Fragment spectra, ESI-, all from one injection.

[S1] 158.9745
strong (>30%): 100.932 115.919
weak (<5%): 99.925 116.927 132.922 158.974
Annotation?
Reads as inorganic or metal-containing ion. Estimated probability 0.80. Observed at 7.5 min. Collision energy 30.

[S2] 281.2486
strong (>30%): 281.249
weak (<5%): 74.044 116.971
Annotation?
Reads as inorganic or metal-containing ion. A better scan would help confirm this. Estimated probability 0.78. Observed at 7.4 min. Collision energy 30.

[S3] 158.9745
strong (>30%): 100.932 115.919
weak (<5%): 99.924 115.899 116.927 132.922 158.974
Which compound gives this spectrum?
Reads as inorganic or metal-containing ion. Estimated probability 0.80. Observed at 7.4 min. Collision energy 30.

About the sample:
Sample origin: Homo sapiens
Acquired on: Thermo Q Exactive HF hybrid Orbitrap
Study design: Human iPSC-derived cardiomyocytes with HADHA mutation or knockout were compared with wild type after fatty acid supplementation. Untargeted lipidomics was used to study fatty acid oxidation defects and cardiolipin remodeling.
This injection: method: reversed phase C18, negative mode; treatment: fatty acid supplementation; genotype: HADHA mutant; material: iPSC-derived cardiomyocytes; mass range: lowmz; time: 12 days
Project: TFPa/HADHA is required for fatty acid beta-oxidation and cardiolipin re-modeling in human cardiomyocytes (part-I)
